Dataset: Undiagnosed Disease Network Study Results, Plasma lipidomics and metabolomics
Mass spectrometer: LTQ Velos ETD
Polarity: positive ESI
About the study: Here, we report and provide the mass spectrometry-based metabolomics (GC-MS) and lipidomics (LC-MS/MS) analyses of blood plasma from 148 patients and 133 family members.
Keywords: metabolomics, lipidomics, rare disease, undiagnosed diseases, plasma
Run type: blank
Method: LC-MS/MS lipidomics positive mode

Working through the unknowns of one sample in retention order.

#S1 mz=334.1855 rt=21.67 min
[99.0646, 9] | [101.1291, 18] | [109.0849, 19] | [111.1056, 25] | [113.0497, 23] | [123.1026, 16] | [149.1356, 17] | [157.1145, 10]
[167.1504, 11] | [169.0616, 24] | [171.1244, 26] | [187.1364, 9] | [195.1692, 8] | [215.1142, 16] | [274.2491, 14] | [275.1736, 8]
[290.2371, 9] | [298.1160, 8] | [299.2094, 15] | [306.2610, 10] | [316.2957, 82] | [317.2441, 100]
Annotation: Best ion formula, uncertain: C15H28NO7+. This scan alone may not settle the call. Some main peaks are unassigned, so the spectrum may be mixed.

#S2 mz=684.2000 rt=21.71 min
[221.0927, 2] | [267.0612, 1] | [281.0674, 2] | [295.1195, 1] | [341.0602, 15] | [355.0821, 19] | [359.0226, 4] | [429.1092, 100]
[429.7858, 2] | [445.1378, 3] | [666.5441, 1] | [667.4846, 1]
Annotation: Reads as siloxane background ion. This scan alone may not settle the call. (p = 0.93)

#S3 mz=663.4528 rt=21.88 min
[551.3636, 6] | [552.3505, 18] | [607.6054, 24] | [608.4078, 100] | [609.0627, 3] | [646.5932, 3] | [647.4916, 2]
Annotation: The ion is C42H64O4P+. This scan alone may not settle the call. Some main peaks are unassigned, so the spectrum may be mixed.

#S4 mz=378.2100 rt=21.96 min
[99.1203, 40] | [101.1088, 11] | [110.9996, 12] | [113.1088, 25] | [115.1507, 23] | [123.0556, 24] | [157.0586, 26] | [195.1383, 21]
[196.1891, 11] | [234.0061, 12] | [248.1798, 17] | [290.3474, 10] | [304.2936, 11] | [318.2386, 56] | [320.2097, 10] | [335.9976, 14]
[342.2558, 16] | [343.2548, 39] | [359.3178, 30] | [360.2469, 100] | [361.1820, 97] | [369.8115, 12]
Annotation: By mass alone: 123.0556 C6H7N2O+.

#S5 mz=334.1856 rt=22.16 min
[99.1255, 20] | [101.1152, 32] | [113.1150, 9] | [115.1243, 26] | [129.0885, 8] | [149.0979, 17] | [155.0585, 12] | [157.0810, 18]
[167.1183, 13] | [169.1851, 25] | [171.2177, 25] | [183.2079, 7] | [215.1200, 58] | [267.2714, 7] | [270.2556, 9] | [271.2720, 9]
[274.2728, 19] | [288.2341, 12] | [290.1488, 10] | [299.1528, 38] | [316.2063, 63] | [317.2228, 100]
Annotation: Best ion formula, uncertain: C15H28NO7+. This scan alone may not settle the call. Some main peaks are unassigned, so the spectrum may be mixed.

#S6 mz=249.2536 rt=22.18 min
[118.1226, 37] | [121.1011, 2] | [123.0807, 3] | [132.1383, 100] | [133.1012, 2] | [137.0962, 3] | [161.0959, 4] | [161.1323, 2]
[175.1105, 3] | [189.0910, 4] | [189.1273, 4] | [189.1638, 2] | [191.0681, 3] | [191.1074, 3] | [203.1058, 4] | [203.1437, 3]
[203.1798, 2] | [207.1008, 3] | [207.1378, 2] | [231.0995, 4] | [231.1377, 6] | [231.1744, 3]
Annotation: By mass alone: 132.1383 C7H18NO+, 118.1226 C6H16NO+.

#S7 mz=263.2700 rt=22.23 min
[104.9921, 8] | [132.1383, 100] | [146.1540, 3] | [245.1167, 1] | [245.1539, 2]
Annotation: Best ion formula, uncertain: C14H35N2O2+. (p = 0.74).
Peak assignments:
  132.1383 = C7H18NO+

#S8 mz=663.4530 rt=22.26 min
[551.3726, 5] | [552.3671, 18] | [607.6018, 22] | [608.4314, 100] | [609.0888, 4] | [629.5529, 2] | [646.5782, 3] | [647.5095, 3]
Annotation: The ion is C42H64O4P+. This scan alone may not settle the call.

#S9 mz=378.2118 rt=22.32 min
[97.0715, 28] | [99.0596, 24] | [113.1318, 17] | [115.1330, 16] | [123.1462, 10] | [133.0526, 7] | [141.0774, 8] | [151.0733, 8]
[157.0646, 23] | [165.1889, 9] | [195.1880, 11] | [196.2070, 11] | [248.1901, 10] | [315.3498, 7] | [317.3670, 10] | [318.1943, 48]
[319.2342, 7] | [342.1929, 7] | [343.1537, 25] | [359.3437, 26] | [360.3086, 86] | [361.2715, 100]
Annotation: Best ion formula, uncertain: C17H32NO8+. This scan alone may not settle the call. Some main peaks are unassigned, so the spectrum may be mixed.

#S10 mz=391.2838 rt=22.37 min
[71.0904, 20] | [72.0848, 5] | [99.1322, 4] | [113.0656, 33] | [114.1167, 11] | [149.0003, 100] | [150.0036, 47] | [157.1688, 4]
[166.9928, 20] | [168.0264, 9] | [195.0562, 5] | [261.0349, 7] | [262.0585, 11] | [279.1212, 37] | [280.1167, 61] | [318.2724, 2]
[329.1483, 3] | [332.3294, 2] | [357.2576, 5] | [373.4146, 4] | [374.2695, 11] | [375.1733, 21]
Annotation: Best ion formula, uncertain: C24H39O4+. This scan alone may not settle the call. Some main peaks are unassigned, so the spectrum may be mixed.

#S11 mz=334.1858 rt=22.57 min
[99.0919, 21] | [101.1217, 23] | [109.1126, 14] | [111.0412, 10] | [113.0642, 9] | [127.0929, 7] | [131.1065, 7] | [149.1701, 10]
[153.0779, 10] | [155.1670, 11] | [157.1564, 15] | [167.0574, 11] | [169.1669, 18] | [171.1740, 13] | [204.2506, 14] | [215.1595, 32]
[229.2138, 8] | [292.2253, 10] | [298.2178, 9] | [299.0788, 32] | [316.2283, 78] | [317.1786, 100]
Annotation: By mass alone: 171.1740 C11H23O+, 131.1065 C7H15O2+, 99.0919 C5H11N2+.

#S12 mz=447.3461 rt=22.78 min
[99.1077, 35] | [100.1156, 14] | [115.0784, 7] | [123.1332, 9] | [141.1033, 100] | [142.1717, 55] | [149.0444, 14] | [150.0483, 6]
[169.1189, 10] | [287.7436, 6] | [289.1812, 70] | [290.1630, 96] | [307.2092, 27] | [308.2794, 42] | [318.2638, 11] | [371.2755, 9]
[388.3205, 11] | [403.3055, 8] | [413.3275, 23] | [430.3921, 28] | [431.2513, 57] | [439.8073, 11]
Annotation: Best ion formula, uncertain: C28H47O4+. Some main peaks are unassigned, so the spectrum may be mixed.

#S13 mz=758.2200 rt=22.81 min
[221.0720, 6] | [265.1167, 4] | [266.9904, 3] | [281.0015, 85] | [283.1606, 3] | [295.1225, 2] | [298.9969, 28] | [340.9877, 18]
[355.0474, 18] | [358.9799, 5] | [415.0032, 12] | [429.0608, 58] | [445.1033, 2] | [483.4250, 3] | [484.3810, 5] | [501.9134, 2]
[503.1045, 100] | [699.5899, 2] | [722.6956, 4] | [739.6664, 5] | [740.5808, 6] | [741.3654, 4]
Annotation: Reads as siloxane background ion. This scan alone may not settle the call. (p = 0.93)

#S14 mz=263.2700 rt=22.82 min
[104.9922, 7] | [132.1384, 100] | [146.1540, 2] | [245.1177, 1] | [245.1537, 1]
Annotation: Best ion formula, uncertain: C14H35N2O2+. (p = 0.74).
Peak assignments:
  132.1384 = C7H18NO+

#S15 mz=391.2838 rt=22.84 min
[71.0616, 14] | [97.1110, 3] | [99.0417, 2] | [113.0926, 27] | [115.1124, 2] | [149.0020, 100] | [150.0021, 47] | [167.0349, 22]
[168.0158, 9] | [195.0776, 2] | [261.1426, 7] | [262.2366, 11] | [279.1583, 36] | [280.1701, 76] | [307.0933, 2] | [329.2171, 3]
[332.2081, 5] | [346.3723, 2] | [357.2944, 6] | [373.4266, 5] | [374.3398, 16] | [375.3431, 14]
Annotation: Likely formula C24H38O4 ([M+H]+, ion C24H39O4+). Some main peaks are unassigned, so the spectrum may be mixed.

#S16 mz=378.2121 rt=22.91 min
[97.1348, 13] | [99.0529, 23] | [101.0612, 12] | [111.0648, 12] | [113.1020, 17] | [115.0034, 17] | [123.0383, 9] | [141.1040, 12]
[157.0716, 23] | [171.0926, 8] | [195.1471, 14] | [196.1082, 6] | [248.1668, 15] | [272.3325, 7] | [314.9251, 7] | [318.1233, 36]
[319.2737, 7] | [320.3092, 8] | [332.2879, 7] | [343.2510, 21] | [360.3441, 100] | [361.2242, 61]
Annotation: Best ion formula, uncertain: C17H32NO8+. This scan alone may not settle the call. Some main peaks are unassigned, so the spectrum may be mixed.

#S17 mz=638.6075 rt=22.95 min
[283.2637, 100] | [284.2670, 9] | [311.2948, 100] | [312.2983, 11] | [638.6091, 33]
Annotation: Best ion formula, uncertain: C40H80NO4+. (p = 0.85).
Peak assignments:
  283.2637 = C18H35O2+
  311.2948 = C20H39O2+
  638.6091 = C40H80NO4+ (precursor)

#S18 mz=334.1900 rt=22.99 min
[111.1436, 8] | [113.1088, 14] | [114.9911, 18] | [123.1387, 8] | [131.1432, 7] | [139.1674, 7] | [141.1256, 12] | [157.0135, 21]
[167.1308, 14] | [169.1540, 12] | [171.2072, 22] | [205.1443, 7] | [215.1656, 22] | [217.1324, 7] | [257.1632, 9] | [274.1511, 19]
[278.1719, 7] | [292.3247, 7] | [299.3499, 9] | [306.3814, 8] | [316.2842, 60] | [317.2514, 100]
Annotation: By mass alone: 131.1432 C8H19O+.

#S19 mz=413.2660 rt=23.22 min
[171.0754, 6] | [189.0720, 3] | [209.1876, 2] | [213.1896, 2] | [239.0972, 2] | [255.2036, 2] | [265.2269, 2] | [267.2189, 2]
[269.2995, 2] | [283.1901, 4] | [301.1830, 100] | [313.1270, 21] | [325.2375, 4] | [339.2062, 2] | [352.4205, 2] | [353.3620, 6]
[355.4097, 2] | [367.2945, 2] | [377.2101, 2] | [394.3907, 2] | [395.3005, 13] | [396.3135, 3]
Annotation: Best ion formula, uncertain: C24H38NaO4+. This scan alone may not settle the call. Some main peaks are unassigned, so the spectrum may be mixed.

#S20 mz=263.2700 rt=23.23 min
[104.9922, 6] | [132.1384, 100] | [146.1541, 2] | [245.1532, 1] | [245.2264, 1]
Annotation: Best ion formula, uncertain: C14H35N2O2+. (p = 0.74).
Peak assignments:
  132.1384 = C7H18NO+

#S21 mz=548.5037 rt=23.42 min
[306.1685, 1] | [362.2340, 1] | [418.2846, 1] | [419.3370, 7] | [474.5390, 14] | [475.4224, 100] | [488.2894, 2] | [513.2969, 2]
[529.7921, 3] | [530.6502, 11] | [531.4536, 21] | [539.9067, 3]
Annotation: The ion is C35H66NO3+. This scan alone may not settle the call. Some main peaks are unassigned, so the spectrum may be mixed.

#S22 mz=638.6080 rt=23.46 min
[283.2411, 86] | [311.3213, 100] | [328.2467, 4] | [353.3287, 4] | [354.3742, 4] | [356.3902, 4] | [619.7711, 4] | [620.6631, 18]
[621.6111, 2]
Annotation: Best ion formula, uncertain: C40H80NO4+.
